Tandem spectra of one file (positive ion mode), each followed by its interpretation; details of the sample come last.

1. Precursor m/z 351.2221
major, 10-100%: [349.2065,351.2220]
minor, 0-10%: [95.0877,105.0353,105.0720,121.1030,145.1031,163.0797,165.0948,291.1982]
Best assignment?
Small ions: 121.1030 C9H13+, 95.0877 C7H11+. RT 5.5 min.

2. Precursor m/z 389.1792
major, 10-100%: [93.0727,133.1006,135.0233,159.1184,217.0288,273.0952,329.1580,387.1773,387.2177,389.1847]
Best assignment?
Mass differences fit C2H4O2 to 329.1580. RT 5.5 min.

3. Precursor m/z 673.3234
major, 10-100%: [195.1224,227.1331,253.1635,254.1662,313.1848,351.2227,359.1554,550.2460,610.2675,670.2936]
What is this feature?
Not annotated. RT 5.6 min.

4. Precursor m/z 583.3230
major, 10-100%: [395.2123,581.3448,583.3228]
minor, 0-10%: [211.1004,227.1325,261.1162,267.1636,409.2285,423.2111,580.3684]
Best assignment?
Unknown. RT 5.6 min.

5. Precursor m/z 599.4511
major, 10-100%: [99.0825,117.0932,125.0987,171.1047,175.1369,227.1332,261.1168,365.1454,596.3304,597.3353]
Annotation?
Small ions: 117.0932 C6H13O2+, 99.0825 C6H11O+. RT 5.6 min.

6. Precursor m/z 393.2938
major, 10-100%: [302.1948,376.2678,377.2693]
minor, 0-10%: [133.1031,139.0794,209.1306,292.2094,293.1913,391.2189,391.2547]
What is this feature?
Tentative formulas, best first: C26H37N2O+ (64% of fragment height). Mass differences fit NH3 to 376.2678. RT 5.6 min.

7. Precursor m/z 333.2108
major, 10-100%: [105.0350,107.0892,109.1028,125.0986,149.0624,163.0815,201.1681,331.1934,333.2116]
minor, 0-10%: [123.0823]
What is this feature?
Tentative formulas, best first: C17H33O4S+ (65% of fragment height). Mass differences fit C5H8O4 to 201.1681. Small ions: 109.1028 C8H13+. RT 5.6 min.

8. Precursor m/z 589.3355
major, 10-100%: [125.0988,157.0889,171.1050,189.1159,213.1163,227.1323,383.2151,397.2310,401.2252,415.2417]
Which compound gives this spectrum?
Unknown. RT 5.7 min.

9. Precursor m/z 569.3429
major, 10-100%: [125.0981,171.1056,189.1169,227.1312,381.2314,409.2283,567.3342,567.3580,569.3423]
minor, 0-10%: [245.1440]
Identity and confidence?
Small ions: 125.0981 C8H13O+. RT 5.7 min.

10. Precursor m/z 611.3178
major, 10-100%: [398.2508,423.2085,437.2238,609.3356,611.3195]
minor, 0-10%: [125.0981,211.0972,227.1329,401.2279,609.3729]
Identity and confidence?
Small ions: 125.0981 C8H13O+. RT 5.7 min.

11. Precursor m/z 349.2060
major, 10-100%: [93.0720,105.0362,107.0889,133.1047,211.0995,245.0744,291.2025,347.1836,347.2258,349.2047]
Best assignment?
Small ions: 93.0720 C7H9+. RT 5.7 min.

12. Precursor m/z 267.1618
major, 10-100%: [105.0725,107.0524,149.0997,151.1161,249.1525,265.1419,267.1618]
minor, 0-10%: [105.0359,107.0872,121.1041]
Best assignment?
Tentative composition C15H23O4+. RT 5.7 min.

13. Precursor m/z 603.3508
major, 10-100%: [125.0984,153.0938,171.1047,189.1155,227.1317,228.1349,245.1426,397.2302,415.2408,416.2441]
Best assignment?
No annotation. RT 5.8 min.

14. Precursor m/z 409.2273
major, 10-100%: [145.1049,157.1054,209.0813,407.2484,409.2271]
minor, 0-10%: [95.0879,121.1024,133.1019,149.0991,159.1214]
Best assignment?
Small ions: 121.1024 C9H13+. RT 5.9 min.

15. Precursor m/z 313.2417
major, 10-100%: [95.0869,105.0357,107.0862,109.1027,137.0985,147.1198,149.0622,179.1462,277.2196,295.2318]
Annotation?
C18H33O4+; most likely C18H32O4 as [M+H]+. No structure assigned. RT 5.9 min.

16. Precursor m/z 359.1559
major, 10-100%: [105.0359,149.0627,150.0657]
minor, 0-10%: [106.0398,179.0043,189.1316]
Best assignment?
Tentative formulas, best first: C18H23N4O2S+ (100% of fragment height). RT 6.1 min.

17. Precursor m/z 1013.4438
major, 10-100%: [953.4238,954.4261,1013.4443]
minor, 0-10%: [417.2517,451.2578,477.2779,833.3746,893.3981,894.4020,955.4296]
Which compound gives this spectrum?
Mass differences fit C2H4O2 to 953.4238, C6H12O6 to 833.3746. RT 6.1 min.

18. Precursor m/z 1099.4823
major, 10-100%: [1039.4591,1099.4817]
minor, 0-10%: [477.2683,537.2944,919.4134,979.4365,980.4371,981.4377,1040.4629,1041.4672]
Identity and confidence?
Mass differences fit C2H4O2 to 1039.4591, C6H12O6 to 919.4134. RT 6.2 min.

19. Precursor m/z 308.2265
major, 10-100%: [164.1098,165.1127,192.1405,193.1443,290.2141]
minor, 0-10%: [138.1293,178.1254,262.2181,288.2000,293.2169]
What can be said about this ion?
C18H30NO3+; most likely C18H29NO3 as [M+H]+. No structure assigned. RT 6.3 min.

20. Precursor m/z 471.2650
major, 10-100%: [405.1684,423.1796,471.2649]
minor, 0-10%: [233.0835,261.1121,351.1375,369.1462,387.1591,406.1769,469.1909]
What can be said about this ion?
No annotation. RT 6.3 min.

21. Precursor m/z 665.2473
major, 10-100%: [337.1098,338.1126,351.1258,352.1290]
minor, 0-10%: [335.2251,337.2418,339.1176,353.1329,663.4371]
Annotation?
Tentative formulas, best first: C32H41O15+ (96% of fragment height). RT 6.3 min.

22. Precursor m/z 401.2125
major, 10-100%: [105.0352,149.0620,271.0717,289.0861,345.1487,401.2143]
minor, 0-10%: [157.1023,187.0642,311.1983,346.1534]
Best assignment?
Mass differences fit C4H8 to 345.1487. RT 6.4 min.

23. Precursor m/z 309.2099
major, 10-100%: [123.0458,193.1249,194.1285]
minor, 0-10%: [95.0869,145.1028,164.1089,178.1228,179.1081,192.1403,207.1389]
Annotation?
C18H29O4+; most likely C18H28O4 as [M+H]+. No structure assigned. RT 6.4 min.
Annotated peaks: 193.1249 C12H17O2+; 123.0458 C7H7O2+

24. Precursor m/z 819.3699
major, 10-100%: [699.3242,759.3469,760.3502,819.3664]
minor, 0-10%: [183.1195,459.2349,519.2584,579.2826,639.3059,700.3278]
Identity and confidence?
Mass differences fit C2H4O2 to 759.3469, C6H12O6 to 639.3059. RT 6.4 min.

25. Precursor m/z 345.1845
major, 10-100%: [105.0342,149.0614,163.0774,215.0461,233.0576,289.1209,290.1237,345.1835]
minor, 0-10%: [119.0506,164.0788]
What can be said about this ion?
Tentative composition C15H31NaO5P+. A better scan would help confirm this. RT 6.5 min.
Annotated peaks: 345.1835 precursor; 289.1209 C11H23NaO5P+ (C4H8 lost); 233.0576 C7H15NaO5P+; 215.0461 C7H13NaO4P+; 163.0774 C10H11O2+; 149.0614 C9H9O2+; 119.0506 C8H7O+; 105.0342 C7H5O+
Ranked candidates for C15H31O5P [M+Na]+: 29% butyl 3-dibutoxyphosphorylpropanoate, CCCCOC(=O)CCP(=O)(OCCCC)OCCCC; 4% butyl 2-dibutoxyphosphorylpropanoate, CCCCOC(=O)C(C)P(=O)(OCCCC)OCCCC; 67% not listed

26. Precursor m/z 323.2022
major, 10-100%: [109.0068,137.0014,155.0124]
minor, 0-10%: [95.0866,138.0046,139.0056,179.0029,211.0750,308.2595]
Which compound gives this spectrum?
C15H32O5P+; most likely C15H31O5P as [M+H]+. No structure assigned. Class: Organic phosphonic acids and derivatives. A better scan would help confirm this. RT 6.5 min.
Annotated peaks: 211.0750 C7H16O5P+; 137.0014 C3H6O4P+; 109.0068 C2H6O3P+
Ranked candidates for C15H31O5P [M+H]+: 36% butyl 3-dibutoxyphosphorylpropanoate, CCCCOC(=O)CCP(=O)(OCCCC)OCCCC; 64% not listed

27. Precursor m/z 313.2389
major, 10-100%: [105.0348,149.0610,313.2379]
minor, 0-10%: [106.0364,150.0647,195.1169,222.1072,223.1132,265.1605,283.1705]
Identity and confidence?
Tentative formulas, best first: C18H33O4+ (49% of fragment height). Top candidate: [M+H]+ of C18H32O4. Under C18H33O4+: fragments: 149.0610 C9H9O2+, 105.0348 C7H5O+. RT 6.5 min.

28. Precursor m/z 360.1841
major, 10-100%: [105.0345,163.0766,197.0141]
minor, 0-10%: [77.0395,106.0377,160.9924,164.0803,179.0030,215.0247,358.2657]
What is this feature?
Tentatively Di(propylene glycol) dibenzoate, CC(COCC(C)OC(=O)c1ccccc1)OC(=O)c1ccccc1 (C20H22O5, [M+NH4]+). A better scan would help confirm this. RT 6.6 min.
Annotated peaks: 163.0766 C10H11O2+; 105.0345 C7H5O+
Ranked candidates for C20H22O5 [M+NH4]+: 51% Di(propylene glycol) dibenzoate, CC(COCC(C)OC(=O)c1ccccc1)OC(=O)c1ccccc1; 10% 2-(2-benzoyloxypropoxy)propyl benzoate, CC(COC(=O)c1ccccc1)OCC(C)OC(=O)c1ccccc1; 4% 2-(1-benzoyloxypropan-2-yloxy)propyl benzoate, CC(COC(=O)c1ccccc1)OC(C)COC(=O)c1ccccc1; 3% 3-(3-benzoyloxypropoxy)propyl benzoate, O=C(OCCCOCCCOC(=O)c1ccccc1)c1ccccc1; 32% not listed

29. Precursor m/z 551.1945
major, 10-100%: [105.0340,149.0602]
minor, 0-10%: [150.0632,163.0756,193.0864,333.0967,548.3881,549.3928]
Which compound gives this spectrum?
C30H31O10+; most likely C30H30O10 as [M+H]+. No structure assigned. Class: Benzene and substituted derivatives. A better scan would help confirm this. RT 6.7 min.
Annotated peaks: 193.0864 C11H13O3+; 149.0602 C9H9O2+; 105.0340 C7H5O+
Ranked candidates for C30H30O10 [M+H]+: 18% O=C(OCCOCCOC(=O)c1ccccc1C(=O)OCCOCCOC(=O)c1ccccc1)c1ccccc1 (in silico); 82% not listed

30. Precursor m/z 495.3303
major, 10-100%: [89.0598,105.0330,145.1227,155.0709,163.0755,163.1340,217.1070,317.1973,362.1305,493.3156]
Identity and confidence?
Small ions: 89.0598 C4H9O2+. RT 6.7 min.

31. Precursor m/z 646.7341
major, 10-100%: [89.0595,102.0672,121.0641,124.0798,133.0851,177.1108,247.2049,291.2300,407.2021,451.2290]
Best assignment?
Small ions: 89.0595 C4H9O2+. RT 6.8 min.

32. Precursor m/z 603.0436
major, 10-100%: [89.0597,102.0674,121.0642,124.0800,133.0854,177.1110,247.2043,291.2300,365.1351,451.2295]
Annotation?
Small ions: 89.0597 C4H9O2+. RT 6.9 min.

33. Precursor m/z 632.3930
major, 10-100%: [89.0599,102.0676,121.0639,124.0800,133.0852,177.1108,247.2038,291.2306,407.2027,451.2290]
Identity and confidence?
Small ions: 89.0599 C4H9O2+. RT 6.9 min.

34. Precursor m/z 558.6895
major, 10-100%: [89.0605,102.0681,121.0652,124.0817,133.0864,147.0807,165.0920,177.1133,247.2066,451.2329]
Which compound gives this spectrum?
Small ions: 89.0605 C4H9O2+. RT 6.9 min.

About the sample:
Mass spectrometer: maXis
Sample metadata: material: swab; dose: low
Study: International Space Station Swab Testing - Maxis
